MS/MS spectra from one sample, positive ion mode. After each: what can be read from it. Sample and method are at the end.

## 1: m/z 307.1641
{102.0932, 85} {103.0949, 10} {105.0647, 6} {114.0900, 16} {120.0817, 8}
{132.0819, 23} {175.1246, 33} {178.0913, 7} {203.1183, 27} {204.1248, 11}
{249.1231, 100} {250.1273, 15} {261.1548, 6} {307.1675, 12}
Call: Tentative composition C16H23N2O4+. Another ion of the same compound would help confirm this. (p = 0.71). It comes off at 174 s.
Peak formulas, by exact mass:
  105.0647: C3H9N2O2+
  114.0900: C6H12NO+
  120.0817: C8H10N+
  132.0819: C9H10N+
  203.1183: C12H15N2O+
  249.1231: C13H17N2O3+
  307.1675: precursor

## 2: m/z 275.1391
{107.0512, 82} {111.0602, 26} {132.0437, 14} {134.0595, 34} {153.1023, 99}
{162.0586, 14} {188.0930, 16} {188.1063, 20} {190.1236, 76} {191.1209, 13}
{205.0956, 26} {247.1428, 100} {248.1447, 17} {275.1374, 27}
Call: Tentative composition C15H19N2O3+. (p = 0.52). It comes off at 214 s.
Peak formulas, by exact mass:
  132.0437: C8H6NO+
  134.0595: C8H8NO+
  153.1023: C8H13N2O+
  188.1063: C12H14NO+
  190.1236: C12H16NO+
  205.0956: C11H13N2O2+
  247.1428: C14H19N2O2+
  275.1374: precursor

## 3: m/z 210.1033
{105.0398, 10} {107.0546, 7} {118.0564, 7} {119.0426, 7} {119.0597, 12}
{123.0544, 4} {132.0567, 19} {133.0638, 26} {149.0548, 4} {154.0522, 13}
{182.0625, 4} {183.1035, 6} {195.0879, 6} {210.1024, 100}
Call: Formula candidates: C13H12N3+ (score 0.14, explains 33%). Mass differences fit C6H6 to 132.0567. It comes off at 216 s.

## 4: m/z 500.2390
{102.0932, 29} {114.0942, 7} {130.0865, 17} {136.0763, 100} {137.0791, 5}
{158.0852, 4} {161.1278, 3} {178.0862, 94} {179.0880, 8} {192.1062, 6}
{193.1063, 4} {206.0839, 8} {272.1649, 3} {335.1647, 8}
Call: Tentative composition C26H39NNaO5S+. Another ion of the same compound would help confirm this. (p = 0.57). It comes off at 218 s.
Peak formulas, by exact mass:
  130.0865: C6H12NO2+
  136.0763: C8H10NO+
  178.0862: C10H12NO2+
  192.1062: C8H18NO2S+
  193.1063: C8H17O5+
  206.0839: C8H16NO3S+

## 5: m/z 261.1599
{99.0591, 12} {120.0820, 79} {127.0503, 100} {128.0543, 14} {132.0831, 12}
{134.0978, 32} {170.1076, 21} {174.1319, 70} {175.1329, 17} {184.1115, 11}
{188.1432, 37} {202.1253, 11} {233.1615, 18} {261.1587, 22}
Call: Tentative composition C15H21N2O2+. (p = 0.56). It comes off at 229 s.
Peak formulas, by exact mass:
  120.0820: C8H10N+
  127.0503: C5H7N2O2+
  184.1115: C13H14N+
  188.1432: C13H18N+
  261.1587: precursor

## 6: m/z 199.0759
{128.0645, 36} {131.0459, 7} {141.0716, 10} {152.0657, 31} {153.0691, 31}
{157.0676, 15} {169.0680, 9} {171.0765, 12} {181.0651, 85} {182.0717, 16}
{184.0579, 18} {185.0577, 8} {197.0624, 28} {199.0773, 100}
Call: Mass differences fit H2O to 181.0651. It comes off at 229 s.

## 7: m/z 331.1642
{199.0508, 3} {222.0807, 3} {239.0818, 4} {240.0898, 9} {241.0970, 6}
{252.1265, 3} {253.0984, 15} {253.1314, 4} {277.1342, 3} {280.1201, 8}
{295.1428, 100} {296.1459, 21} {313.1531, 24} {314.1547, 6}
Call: C18H23N2O4+; most likely C18H22N2O4 as [M+H]+. No structure assigned. (p = 0.78). It comes off at 245 s.
Peak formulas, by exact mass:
  241.0970: C14H13N2O2+
  253.0984: C15H13N2O2+
  295.1428: C18H19N2O2+
  313.1531: C18H21N2O3+

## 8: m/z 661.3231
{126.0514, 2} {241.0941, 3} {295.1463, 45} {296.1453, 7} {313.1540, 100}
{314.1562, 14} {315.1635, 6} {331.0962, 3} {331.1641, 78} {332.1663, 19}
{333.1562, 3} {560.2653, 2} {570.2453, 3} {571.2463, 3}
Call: Tentative composition C32H53O12S+. Another ion of the same compound would help confirm this. Much of the strong signal is not assigned to this ion. It comes off at 247 s.

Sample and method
Source given for the study: animalia
Acquired on: maXis
Preparation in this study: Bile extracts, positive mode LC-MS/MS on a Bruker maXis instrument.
Material: bile
Method: positive mode LC-MS/MS, maXis
Title: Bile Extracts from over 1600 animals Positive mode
Keywords: Bile Acids, Animals, Bile Salts
